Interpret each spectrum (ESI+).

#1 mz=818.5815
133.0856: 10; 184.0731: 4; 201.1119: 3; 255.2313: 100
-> Likely CCCCCCCCCCCCCC(=O)OCCOCCOCCOCCOCCOCCOCCOCCOCCOCCOCCOCCOCCO or a close isomer (C40H80O15, [M+NH4]+). RT = 16.7 min.
Peak formulas, by exact mass: m/z 133.0856 C6H13O3+; m/z 255.2313 C16H31O2+
Ranked candidates for C40H80O15 [M+NH4]+: CCCCCCCCCCCCCC(=O)OCCOCCOCCOCCOCCOCCOCCOCCOCCOCCOCCOCCOCCO 0.76; not listed 0.24

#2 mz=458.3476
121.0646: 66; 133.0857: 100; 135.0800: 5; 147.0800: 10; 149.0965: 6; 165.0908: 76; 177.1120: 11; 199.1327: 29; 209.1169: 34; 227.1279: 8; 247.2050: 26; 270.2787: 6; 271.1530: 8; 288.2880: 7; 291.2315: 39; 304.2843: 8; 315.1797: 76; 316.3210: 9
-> [M+NH4]+ of C25H44O6; a weak lead is CCCCCCC(C)(C)c1ccc(OCCOCCOCCOCCOCCO)cc1 or something close to it. RT = 16.8 min.
Peak formulas, by exact mass: m/z 121.0646 C8H9O+; m/z 135.0800 C9H11O+; m/z 147.0800 C10H11O+; m/z 149.0965 C10H13O+; m/z 165.0908 C10H13O2+; m/z 199.1327 C11H19O3+; m/z 209.1169 C12H17O3+; m/z 227.1279 C12H19O4+; m/z 247.2050 C17H27O+; m/z 270.2787 C17H36NO+; m/z 271.1530 C14H23O5+; m/z 288.2880 C17H38NO2+; m/z 304.2843 C17H38NO3+; m/z 315.1797 C16H27O6+; m/z 316.3210 C19H42NO2+
Ranked candidates for C25H44O6 [M+NH4]+: CCCCCCC(C)(C)c1ccc(OCCOCCOCCOCCOCCO)cc1 0.32; CCCCCCCCCc1ccc(OCCOCCOCCOCCOCCO)cc1 0.11; CCCCCC(C)(CC)c1ccc(OCCOCCOCCOCCOCCO)cc1 0.04; CCC(C)CCC(CC)c1ccc(OCCOCCOCCOCCOCCO)cc1 0.04; not listed 0.49

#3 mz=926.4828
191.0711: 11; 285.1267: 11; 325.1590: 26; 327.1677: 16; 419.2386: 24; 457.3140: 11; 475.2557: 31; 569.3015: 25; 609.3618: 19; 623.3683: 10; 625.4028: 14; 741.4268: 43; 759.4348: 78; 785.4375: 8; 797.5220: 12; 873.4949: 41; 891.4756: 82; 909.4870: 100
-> The ion is C57H68NO10+. A better scan would help confirm this. RT = 17.2 min.
Peak formulas, by exact mass: m/z 285.1267 C21H17O+; m/z 325.1590 C24H21O+; m/z 327.1677 C16H25NO6+•; m/z 419.2386 C31H31O+; m/z 457.3140 C25H45O7+; m/z 475.2557 C26H37NO7+•; m/z 569.3015 C40H41O3+; m/z 609.3618 C33H53O10+; m/z 623.3683 C48H47+; m/z 625.4028 C45H53O2+; m/z 741.4268 C53H57O3+; m/z 759.4348 C45H61NO9+•; m/z 785.4375 C51H61O7+

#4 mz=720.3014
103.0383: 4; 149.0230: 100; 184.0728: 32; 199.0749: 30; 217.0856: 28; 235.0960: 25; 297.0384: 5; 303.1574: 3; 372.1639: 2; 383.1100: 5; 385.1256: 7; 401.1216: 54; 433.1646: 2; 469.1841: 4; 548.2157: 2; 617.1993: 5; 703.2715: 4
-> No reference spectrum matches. No confident formula. RT = 18.0 min

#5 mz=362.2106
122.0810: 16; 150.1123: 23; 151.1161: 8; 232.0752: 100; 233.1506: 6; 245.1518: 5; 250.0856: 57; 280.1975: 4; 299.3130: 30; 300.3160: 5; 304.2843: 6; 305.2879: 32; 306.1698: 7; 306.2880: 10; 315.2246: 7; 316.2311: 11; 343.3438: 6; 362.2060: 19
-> [M+H]+ of C24H27NO2; best candidate, uncertain: Octocrylene, CCCCC(CC)COC(=O)C(C#N)=C(c1ccccc1)c1ccccc1. Likely class: Benzene and substituted derivatives. RT = 18.4 min.
Peak formulas, by exact mass: m/z 232.0752 C16H10NO+; m/z 250.0856 C16H12NO2+
Ranked candidates for C24H27NO2 [M+H]+: Octocrylene, CCCCC(CC)COC(=O)C(C#N)=C(c1ccccc1)c1ccccc1 0.64; octan-2-yl 2-cyano-3,3-diphenylprop-2-enoate, CCCCCCC(C)OC(=O)C(C#N)=C(c1ccccc1)c1ccccc1 0.10; octyl 2-cyano-3,3-diphenylprop-2-enoate, CCCCCCCCOC(=O)C(C#N)=C(c1ccccc1)c1ccccc1 0.04; not listed 0.22

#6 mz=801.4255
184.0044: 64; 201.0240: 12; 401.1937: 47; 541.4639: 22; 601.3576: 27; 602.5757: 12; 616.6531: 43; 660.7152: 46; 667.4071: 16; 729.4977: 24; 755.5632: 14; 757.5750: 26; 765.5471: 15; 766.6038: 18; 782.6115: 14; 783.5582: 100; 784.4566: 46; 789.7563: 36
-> Tentative composition C40H65O16+. A better scan would help confirm this. Much of the strong signal is not assigned to this ion. RT = 18.5 min

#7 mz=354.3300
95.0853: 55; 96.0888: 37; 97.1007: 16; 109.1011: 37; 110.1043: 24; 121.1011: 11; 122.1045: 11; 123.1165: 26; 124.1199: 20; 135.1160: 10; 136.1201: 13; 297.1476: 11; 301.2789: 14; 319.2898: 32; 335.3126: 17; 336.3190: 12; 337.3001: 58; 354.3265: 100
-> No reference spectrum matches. No confident formula. Neutral losses: H2O to 336.3190. By mass alone: 135.1160 C10H15+, 123.1165 C9H15+, 121.1011 C9H13+, 109.1011 C8H13+, 97.1007 C7H13+, 95.0853 C7H11+. RT = 18.7 min

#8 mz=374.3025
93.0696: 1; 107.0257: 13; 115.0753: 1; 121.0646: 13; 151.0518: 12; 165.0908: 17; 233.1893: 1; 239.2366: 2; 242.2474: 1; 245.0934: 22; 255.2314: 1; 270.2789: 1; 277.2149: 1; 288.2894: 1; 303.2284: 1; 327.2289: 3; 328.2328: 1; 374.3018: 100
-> Tentative composition C22H41NNaO2+. This ion alone may not settle the call. RT = 18.9 min.
Peak formulas, by exact mass: m/z 121.0646 C8H9O+; m/z 165.0908 C10H13O2+; m/z 239.2366 C16H31O+; m/z 255.2314 C16H31O2+; m/z 270.2789 C17H36NO+; m/z 374.3018 C22H41NNaO2+ precursor

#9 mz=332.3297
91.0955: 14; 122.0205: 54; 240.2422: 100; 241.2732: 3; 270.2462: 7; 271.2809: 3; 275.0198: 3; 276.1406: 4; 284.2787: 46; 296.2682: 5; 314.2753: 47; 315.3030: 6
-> Tentative composition C23H42N+. A better scan would help confirm this. Much of the strong signal is not assigned to this ion. RT = 20.4 min

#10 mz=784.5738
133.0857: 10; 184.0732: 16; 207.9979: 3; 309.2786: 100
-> Ion C40H82NO13+, likely [M+NH4]+ of C40H78O13; structure open. RT = 20.7 min.
Peak formulas, by exact mass: m/z 133.0857 C6H13O3+; m/z 184.0732 C9H12O4+•; m/z 309.2786 C20H37O2+
Ranked candidates for C40H78O13 [M+NH4]+: CCCCCCCCC=CCCCCCCCC(=O)OCCOCCOCCOCCOCCOCCOCCOCCOCCOCCOCCO (in silico) 0.18; not listed 0.82

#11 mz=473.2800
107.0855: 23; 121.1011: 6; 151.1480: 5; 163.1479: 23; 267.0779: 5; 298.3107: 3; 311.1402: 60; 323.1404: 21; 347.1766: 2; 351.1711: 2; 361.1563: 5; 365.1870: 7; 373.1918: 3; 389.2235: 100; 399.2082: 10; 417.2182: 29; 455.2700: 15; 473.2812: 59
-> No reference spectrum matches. Ranked ion formulas (unconfirmed): C28H42O4P+ (97% of fragment height). The first would be C28H41O4P as [M+H]+. If C28H42O4P+: fragment formulas: 455.2700 C28H40O3P+, 417.2182 C24H34O4P+, 399.2082 C24H32O3P+, 389.2235 C23H34O3P+, 365.1870 C20H30O4P+, 361.1563 C20H26O4P+, 323.1404 C17H24O4P+, 311.1402 C16H24O4P+, 267.0779 C13H16O4P+, 163.1479 C12H19+, 151.1480 C11H19+, 121.1011 C9H13+, 107.0855 C8H11+. Neutral losses: H2O to 455.2700, C4H8 to 417.2182. RT = 21.1 min

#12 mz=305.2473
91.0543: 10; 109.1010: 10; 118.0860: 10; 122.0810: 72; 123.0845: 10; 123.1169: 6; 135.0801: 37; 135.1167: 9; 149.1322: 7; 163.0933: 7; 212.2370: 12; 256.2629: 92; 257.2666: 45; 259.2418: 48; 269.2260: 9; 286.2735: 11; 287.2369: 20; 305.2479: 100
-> Ion C20H33O2+, likely [M+H]+ of C20H32O2; structure open. RT = 21.2 min

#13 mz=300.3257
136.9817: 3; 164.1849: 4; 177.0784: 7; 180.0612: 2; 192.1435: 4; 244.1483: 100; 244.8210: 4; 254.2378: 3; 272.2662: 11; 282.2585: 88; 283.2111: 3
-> Tentative composition C19H42NO+. A better scan would help confirm this. Much of the strong signal is not assigned to this ion. RT = 21.4 min

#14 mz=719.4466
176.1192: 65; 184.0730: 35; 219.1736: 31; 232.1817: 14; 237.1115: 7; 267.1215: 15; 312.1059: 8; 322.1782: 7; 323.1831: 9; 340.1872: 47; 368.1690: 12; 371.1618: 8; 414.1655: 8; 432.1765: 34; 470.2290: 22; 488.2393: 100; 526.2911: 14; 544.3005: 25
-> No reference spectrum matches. Ranked ion formulas (unconfirmed): C39H63N2O10+ (94% of fragment height). RT = 21.9 min

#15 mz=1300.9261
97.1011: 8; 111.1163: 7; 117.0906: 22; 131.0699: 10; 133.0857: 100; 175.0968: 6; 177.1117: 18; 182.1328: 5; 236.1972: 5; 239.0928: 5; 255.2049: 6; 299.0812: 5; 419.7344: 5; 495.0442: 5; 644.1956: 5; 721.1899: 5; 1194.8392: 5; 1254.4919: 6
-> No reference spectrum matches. No confident formula. By mass alone: 133.0857 C6H13O3+, 111.1163 C8H15+, 97.1011 C7H13+. Often a marker: 133.0857 (polyethylene glycol unit); isomers are possible. RT = 22.9 min

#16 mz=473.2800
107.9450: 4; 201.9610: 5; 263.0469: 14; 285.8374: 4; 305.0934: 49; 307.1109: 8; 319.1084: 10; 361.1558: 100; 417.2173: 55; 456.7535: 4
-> Ion C28H42O4P+, likely [M+H]+ of C28H41O4P; structure open. RT = 23.8 min.
Peak formulas, by exact mass: m/z 263.0469 C13H12O4P+; m/z 305.0934 C16H18O4P+; m/z 319.1084 C17H20O4P+; m/z 361.1558 C20H26O4P+; m/z 417.2173 C24H34O4P+ (C4H8 lost)
Ranked candidates for C28H41O4P [M+H]+: CC(C)(C)c1cc2c(c(C(C)(C)C)c1)OP(=O)(O)Oc1c-2cc(C(C)(C)C)cc1C(C)(C)C 0.49; not listed 0.51

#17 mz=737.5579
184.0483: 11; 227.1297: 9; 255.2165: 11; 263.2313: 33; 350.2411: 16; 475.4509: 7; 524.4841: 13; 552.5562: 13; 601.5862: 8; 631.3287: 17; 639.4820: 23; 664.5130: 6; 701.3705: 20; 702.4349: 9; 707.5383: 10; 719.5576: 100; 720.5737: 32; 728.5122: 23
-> Tentative composition C42H78N2O6P+. A better scan would help confirm this. RT = 24.0 min

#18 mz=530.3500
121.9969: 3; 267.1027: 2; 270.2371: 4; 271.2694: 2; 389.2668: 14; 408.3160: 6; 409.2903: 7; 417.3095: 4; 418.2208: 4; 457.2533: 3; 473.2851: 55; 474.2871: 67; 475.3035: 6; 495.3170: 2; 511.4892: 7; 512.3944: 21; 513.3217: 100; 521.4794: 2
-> Tentative composition C28H52NO6S+. RT = 25.4 min.
Peak formulas, by exact mass: m/z 474.2871 C24H44NO6S+ (C4H8 lost); m/z 513.3217 C28H49O6S+ (NH3 lost)

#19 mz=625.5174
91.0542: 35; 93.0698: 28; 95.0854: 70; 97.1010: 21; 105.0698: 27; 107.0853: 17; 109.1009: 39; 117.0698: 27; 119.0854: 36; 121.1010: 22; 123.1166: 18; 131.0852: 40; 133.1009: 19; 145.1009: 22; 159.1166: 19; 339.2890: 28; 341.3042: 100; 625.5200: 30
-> Tentative composition C41H69O4+. RT = 25.5 min.
Peak formulas, by exact mass: m/z 91.0542 C7H7+; m/z 93.0698 C7H9+; m/z 95.0854 C7H11+; m/z 97.1010 C7H13+; m/z 105.0698 C8H9+; m/z 107.0853 C8H11+; m/z 109.1009 C8H13+; m/z 117.0698 C9H9+; m/z 119.0854 C9H11+; m/z 121.1010 C9H13+; m/z 123.1166 C9H15+; m/z 131.0852 C10H11+; m/z 133.1009 C10H13+; m/z 145.1009 C11H13+; m/z 159.1166 C12H15+; m/z 339.2890 C21H39O3+; m/z 341.3042 C21H41O3+; m/z 625.5200 C41H69O4+ precursor

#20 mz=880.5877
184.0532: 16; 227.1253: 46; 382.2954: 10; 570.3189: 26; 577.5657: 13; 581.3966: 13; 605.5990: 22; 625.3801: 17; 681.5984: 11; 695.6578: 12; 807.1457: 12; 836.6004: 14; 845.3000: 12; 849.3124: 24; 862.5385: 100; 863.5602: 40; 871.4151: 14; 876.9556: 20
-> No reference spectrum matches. No confident formula. Neutral losses: NH3 to 863.5602, CO2 to 836.6004. RT = 26.5 min

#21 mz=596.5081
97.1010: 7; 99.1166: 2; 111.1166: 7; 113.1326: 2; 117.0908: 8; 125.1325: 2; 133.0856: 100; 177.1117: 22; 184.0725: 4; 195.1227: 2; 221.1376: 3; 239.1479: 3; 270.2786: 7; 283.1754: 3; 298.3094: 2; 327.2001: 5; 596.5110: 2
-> [M+NH4]+ of C32H66O8; a weak lead is CCCCCCCCCCCCCCCCCCOCCOCCOCCOCCOCCOCCOCCO or something close to it. RT = 27.2 min.
Peak formulas, by exact mass: m/z 97.1010 C7H13+; m/z 111.1166 C8H15+; m/z 117.0908 C6H13O2+; m/z 270.2786 C17H36NO+; m/z 327.2001 C14H31O8+; m/z 596.5110 C32H70NO8+ precursor
Ranked candidates for C32H66O8 [M+NH4]+: CCCCCCCCCCCCCCCCCCOCCOCCOCCOCCOCCOCCOCCO 0.67; not listed 0.33

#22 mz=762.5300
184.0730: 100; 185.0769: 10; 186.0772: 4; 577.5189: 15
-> Ion C40H77NO10P+, likely [M+H]+ of C40H76NO10P; structure open. RT = 27.9 min.
Peak formulas, by exact mass: m/z 184.0730 C5H15NO4P+; m/z 577.5189 C37H69O4+

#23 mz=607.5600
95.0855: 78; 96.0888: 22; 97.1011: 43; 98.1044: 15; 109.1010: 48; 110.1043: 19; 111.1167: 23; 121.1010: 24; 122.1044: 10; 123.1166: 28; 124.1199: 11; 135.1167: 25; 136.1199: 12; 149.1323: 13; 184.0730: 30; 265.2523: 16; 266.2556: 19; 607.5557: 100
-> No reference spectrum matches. No confident formula. By mass alone: 149.1323 C11H17+, 135.1167 C10H15+, 123.1166 C9H15+, 121.1010 C9H13+, 111.1167 C8H15+, 109.1010 C8H13+, 97.1011 C7H13+, 95.0855 C7H11+. RT = 28.5 min

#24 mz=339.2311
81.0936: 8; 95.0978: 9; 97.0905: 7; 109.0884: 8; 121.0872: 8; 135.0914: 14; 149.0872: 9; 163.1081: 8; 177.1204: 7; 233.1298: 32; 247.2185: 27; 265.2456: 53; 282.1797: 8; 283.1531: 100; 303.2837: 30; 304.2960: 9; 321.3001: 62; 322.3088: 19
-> The ion is C23H31O2+. A better scan would help confirm this. Much of the strong signal is not assigned to this ion. RT = 28.6 min

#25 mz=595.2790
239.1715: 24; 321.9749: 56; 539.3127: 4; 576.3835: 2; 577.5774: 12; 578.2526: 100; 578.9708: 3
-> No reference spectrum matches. Ranked ion formulas (unconfirmed): C28H43N4O8S+ (69% of fragment height). Neutral losses: NH3 to 578.2526. RT = 28.9 min

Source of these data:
Species: Homo sapiens
Instrument: LTQ Orbitrap Velos
Preparation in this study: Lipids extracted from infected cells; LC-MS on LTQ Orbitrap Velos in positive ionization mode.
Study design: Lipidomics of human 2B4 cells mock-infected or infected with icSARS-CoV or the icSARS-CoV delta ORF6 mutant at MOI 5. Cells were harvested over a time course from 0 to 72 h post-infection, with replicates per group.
Dose: MOI 5
Strain: 2B4
Treatment: icSARS-CoV delta ORF6 mutant infection
Material: cells
Time: 48 h post-infection
Method: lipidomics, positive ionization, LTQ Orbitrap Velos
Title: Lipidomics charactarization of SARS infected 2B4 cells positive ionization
